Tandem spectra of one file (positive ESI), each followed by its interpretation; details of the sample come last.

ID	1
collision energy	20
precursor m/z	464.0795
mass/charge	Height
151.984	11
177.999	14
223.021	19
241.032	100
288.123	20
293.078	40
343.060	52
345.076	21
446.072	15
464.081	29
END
C16H22N3O9S2+; most likely C16H21N3O9S2 as [M+H]+. No structure assigned.
Peaks:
343.060 C13H15N2O7S+
345.076 C13H17N2O7S+
464.081 precursor

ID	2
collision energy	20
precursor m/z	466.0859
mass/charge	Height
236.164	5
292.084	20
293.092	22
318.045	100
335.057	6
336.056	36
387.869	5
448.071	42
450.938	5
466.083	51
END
Tentative composition C16H22N3O9S2+. The selected precursor is its M+2 isotope peak.

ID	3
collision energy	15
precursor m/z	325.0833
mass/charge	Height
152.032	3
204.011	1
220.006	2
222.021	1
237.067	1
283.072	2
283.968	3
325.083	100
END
Ion formula C12H18N2NaO5S+; adduct and structure open. This scan alone may not settle the call.

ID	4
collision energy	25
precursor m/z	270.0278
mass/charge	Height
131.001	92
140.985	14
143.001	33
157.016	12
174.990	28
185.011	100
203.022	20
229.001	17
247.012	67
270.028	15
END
Neutral losses: C5H7NO3 to 140.985.

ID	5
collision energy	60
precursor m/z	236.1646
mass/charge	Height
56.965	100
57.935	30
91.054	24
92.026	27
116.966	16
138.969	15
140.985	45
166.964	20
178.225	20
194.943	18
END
Tentative composition C14H22NO2+. Much of the strong signal is not assigned to this ion.

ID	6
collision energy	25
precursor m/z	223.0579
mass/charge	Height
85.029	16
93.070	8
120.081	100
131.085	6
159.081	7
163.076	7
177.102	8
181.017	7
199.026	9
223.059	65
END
Low-mass fragments fit 93.070 C7H9+, 85.029 C4H5O2+.

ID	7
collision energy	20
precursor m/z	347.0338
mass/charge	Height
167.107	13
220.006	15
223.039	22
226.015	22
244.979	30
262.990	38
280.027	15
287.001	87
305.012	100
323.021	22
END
No confident match or formula.

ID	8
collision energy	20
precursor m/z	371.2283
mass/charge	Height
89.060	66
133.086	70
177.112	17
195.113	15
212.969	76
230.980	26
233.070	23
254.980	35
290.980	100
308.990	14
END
Tentative composition C16H35O9+. Much of the strong signal is not assigned to this ion.

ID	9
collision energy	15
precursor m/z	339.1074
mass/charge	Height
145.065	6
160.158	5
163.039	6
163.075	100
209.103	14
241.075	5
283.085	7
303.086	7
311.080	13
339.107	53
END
Tentative composition C16H19O8+.
Peaks:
145.065 C10H9O+
163.039 C9H7O3+
163.075 C10H11O2+
303.086 C16H15O6+ (2 H2O lost)
339.107 precursor

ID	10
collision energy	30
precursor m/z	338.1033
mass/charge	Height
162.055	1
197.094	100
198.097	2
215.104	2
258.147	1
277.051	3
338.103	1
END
Tentative composition C14H21NNaO5S+. Another ion of the same compound would help confirm this.
Peaks:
197.094 C12H14NaO+
338.103 precursor

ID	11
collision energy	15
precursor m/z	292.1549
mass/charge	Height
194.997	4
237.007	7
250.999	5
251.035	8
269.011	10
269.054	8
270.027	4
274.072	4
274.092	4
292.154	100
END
Tentative composition C16H22NO4+.

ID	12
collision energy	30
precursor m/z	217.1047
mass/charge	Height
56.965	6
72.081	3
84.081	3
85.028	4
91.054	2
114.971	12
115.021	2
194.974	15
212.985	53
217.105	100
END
Tentative composition C8H18NaO5+. This spectrum alone may not be enough to confirm it.

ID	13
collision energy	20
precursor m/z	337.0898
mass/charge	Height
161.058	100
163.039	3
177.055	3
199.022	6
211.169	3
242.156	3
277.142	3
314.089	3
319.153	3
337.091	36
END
C14H18NaO8+; most likely C14H18O8 as [M+Na]+. No structure assigned. This scan alone may not settle the call.
Peaks:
161.058 C8H10NaO2+
199.022 C6H8NaO6+
337.091 precursor
Candidates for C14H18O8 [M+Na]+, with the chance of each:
tyrosol glucuronide, O=C(O)C1OC(Oc2ccc(CCO)cc2)C(O)C(O)C1O (15%)
COCc1ccc(OC2OC(C(=O)O)C(O)C(O)C2O)cc1 (in silico) (3%)
other (82%)

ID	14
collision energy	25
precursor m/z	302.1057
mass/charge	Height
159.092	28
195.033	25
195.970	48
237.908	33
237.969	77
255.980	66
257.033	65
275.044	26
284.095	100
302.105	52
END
Likely iron adduct ion: FeC9H27N2O3Cl+.

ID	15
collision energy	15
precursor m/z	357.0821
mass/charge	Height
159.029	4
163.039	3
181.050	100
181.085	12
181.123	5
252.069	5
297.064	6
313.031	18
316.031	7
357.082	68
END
Tentative composition C15H17O10+. This scan alone may not settle the call.
Peaks:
181.050 C9H9O4+
181.085 C10H13O3+
357.082 precursor

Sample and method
Study organism: Homo sapiens
Project: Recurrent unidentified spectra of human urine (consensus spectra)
